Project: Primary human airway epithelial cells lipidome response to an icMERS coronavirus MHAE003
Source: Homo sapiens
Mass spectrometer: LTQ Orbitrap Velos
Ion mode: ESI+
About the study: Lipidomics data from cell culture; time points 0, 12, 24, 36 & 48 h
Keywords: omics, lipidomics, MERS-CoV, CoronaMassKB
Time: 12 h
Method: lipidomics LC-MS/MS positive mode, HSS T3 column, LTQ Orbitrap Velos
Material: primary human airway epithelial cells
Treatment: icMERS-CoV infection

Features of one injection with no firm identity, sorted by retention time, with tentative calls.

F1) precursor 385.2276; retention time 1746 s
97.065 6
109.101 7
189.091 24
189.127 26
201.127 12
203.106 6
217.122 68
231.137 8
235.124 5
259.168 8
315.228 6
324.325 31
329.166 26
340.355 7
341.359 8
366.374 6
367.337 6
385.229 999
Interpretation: Neutral losses: C4H8 to 329.166. Low-mass fragments fit 109.101 C8H13+.

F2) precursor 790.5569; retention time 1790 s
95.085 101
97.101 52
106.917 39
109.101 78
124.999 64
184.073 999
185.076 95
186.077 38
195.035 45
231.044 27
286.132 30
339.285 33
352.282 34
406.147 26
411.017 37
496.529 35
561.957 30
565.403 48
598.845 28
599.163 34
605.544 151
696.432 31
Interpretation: C42H81NO10P+; most likely C42H80NO10P as [M+H]+. No structure assigned. Class: Glycerophospholipids. Estimated probability 0.88.
Annotated peaks: 95.085 C7H11+ | 97.101 C7H13+ | 109.101 C8H13+ | 124.999 C2H6O4P+ | 184.073 C5H15NO4P+

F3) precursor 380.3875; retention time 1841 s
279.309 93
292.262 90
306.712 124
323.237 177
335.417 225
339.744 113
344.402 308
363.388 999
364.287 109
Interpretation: Best ion formula, uncertain: C25H50NO+. Some main peaks are unassigned, so the spectrum may be mixed.

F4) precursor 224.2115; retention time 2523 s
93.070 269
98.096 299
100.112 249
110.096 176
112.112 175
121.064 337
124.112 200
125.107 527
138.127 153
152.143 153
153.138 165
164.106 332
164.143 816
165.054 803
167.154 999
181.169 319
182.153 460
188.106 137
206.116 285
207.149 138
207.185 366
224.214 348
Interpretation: C13H26N3+; most likely C13H25N3 as [M+H]+. No structure assigned. This scan alone may not settle the call. Estimated probability 0.80.
Annotated peaks: 93.070 C7H9+ (loss of C6H17N3) | 98.096 C6H12N+ (loss of C7H14N2) | 100.112 C6H14N+ (loss of C7H12N2) | 110.096 C7H12N+ (loss of C6H14N2) | 112.112 C7H14N+ (loss of C6H12N2) | 124.112 C8H14N+ (loss of C5H12N2) | 125.107 C7H13N2+ (loss of C6H13N) | 138.127 C9H16N+ (loss of C4H10N2) | 152.143 C10H18N+ (loss of C3H8N2) | 153.138 C9H17N2+ (loss of C4H9N) | 164.143 C11H18N+ (loss of C2H8N2) | 167.154 C10H19N2+ (loss of C3H7N) | 181.169 C11H21N2+ (loss of C2H5N) | 207.185 C13H23N2+ (loss of NH3) | 224.214 C13H26N3+ (precursor)

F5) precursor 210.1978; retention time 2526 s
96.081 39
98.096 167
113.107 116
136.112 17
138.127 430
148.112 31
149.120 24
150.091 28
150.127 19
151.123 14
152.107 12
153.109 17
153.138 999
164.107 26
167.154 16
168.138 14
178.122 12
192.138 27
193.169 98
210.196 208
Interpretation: Low-mass fragments fit 153.138 C9H17N2+, 138.127 C9H16N+, 113.107 C6H13N2+, 98.096 C6H12N+.

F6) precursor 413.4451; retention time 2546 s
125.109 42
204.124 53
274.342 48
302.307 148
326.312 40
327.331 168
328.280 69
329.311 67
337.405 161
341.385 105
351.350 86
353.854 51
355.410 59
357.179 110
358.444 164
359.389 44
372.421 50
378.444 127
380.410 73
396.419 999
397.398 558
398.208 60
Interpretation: Best ion formula, uncertain: C26H57N2O+. Some main peaks are unassigned, so the spectrum may be mixed.

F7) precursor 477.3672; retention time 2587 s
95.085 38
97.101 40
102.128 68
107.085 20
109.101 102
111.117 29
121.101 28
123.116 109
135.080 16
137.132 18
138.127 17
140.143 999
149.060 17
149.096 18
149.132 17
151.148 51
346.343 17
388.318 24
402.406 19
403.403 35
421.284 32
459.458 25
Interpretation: Candidate ion formulas, none certain: C28H49N2O4+, score 0.59. The first would be C28H48N2O4 as [M+H]+. Under C28H49N2O4+: main product ions: 151.148 C11H19+, 140.143 C9H18N+, 123.116 C9H15+, 109.101 C8H13+, 102.128 C6H16N+.

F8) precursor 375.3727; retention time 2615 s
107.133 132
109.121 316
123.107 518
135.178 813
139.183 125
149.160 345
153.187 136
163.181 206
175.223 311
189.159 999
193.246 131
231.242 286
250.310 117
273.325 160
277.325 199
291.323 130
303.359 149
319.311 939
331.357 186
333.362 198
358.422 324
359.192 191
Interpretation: Neutral losses: C2H2O to 333.362, C4H8 to 319.311.

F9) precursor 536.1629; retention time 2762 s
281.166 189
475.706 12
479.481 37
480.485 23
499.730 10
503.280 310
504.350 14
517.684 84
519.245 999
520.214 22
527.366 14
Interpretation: Reads as siloxane background ion. This scan alone may not settle the call. Estimated probability 0.93.

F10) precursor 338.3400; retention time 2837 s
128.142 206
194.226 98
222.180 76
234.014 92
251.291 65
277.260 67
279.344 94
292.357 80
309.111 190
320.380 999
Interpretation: Best ion formula, uncertain: C22H44NO+. Some main peaks are unassigned, so the spectrum may be mixed.

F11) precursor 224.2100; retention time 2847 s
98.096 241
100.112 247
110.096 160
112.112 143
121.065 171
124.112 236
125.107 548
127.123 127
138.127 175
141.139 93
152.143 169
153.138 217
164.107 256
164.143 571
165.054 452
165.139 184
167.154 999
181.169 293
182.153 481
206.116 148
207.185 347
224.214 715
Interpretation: Best ion formula, uncertain: C13H26N3+. This spectrum alone may not be enough to confirm it. Estimated probability 0.77.
Annotated peaks: 98.096 C6H12N+ (loss of C7H14N2) | 100.112 C6H14N+ (loss of C7H12N2) | 110.096 C7H12N+ (loss of C6H14N2) | 112.112 C7H14N+ (loss of C6H12N2) | 124.112 C8H14N+ (loss of C5H12N2) | 125.107 C7H13N2+ (loss of C6H13N) | 127.123 C7H15N2+ (loss of C6H11N) | 138.127 C9H16N+ (loss of C4H10N2) | 141.139 C8H17N2+ (loss of C5H9N) | 152.143 C10H18N+ (loss of C3H8N2) | 153.138 C9H17N2+ (loss of C4H9N) | 164.143 C11H18N+ (loss of C2H8N2) | 165.139 C10H17N2+ (loss of C3H9N) | 167.154 C10H19N2+ (loss of C3H7N) | 181.169 C11H21N2+ (loss of C2H5N) | 207.185 C13H23N2+ (loss of NH3) | 224.214 C13H26N3+ (precursor)

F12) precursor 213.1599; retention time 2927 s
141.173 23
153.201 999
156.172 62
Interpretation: Ion formula C11H21N2O2+; adduct and structure open. This scan alone may not settle the call. Some main peaks are unassigned, so the spectrum may be mixed.

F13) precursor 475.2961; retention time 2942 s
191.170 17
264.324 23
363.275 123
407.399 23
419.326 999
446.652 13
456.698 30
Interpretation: Best ion formula, uncertain: C28H44O4P+. This scan alone may not settle the call. Some main peaks are unassigned, so the spectrum may be mixed.

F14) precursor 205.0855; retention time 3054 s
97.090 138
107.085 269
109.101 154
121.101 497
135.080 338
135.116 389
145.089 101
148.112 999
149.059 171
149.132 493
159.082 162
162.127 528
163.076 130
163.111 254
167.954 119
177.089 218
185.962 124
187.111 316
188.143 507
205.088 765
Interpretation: Best ion formula, uncertain: C12H13O3+. This spectrum alone may not be enough to confirm it.

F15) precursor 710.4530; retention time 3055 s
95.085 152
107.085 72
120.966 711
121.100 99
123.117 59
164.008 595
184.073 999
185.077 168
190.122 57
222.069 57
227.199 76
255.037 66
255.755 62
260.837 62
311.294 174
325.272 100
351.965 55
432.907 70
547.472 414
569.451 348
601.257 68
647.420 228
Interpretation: Low-mass fragments fit 123.117 C9H15+, 107.085 C8H11+, 95.085 C7H11+.

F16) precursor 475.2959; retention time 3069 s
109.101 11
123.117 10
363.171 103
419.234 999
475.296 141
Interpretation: [M+H]+ of C28H43O4P, probably bis(2,4-ditert-butylphenyl) hydrogen phosphate, CC(C)(C)c1ccc(OP(=O)(O)Oc2ccc(C(C)(C)C)cc2C(C)(C)C)c(C(C)(C)C)c1. Estimated probability 0.70.
Annotated peaks: 363.171 C20H28O4P+ (loss of C8H16) | 419.234 C24H36O4P+ (loss of C4H8) | 475.296 C28H44O4P+ (precursor)
Structure candidates for C28H43O4P [M+H]+, most likely first: bis(2,4-ditert-butylphenyl) hydrogen phosphate, CC(C)(C)c1ccc(OP(=O)(O)Oc2ccc(C(C)(C)C)cc2C(C)(C)C)c(C(C)(C)C)c1: 0.70 | something else: 0.30

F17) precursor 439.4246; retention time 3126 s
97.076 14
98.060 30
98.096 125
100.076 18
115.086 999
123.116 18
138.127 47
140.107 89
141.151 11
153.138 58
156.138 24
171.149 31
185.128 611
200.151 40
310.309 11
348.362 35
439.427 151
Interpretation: Candidate ion formulas, none certain: C27H55N2O2+, score 0.73. The first would be C27H54N2O2 as [M+H]+. Under C27H55N2O2+: fragments: 185.128 C9H17N2O2+, 153.138 C9H17N2+, 140.107 C8H14NO+, 138.127 C9H16N+, 115.086 C5H11N2O+, 98.096 C6H12N+.

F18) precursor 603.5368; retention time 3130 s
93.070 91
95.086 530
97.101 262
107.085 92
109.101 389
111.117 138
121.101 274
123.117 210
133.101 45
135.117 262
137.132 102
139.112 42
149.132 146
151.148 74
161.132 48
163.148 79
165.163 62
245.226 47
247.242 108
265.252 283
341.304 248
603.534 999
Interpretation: C39H71O4+; most likely C39H72O5 as [M+H-H2O]+. No structure assigned. Class: Glycerolipids. Estimated probability 0.89.
Annotated peaks: 93.070 C7H9+ | 95.086 C7H11+ | 97.101 C7H13+ | 107.085 C8H11+ | 109.101 C8H13+ | 111.117 C8H15+ | 121.101 C9H13+ | 123.117 C9H15+ | 133.101 C10H13+ | 135.117 C10H15+ | 137.132 C10H17+ | 139.112 C9H15O+ | 149.132 C11H17+ | 151.148 C11H19+ | 161.132 C12H17+ | 163.148 C12H19+ | 165.163 C12H21+ | 245.226 C18H29+ | 247.242 C18H31+ | 265.252 C18H33O+ | 341.304 C21H41O3+ | 603.534 C39H71O4+ (precursor)

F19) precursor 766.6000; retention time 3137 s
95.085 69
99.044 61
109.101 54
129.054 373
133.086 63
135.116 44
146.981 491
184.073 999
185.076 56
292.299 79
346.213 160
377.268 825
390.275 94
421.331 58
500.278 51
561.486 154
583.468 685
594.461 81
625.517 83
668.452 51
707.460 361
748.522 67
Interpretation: Low-mass fragments fit 109.101 C8H13+, 95.085 C7H11+.

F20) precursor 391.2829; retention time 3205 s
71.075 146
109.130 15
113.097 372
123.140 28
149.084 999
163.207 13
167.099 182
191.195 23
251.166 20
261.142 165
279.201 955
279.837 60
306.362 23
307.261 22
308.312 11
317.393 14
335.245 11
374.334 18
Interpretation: Best ion formula, uncertain: C24H39O4+. Some main peaks are unassigned, so the spectrum may be mixed.

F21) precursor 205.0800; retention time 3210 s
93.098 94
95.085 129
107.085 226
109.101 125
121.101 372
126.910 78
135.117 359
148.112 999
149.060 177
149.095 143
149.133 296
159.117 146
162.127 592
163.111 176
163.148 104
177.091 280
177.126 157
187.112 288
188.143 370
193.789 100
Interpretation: Not annotated.

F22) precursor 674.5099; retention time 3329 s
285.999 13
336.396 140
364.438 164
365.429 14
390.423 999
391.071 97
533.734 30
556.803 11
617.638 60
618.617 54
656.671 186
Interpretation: Best ion formula, uncertain: C37H73NO7P+. Estimated probability 0.69.
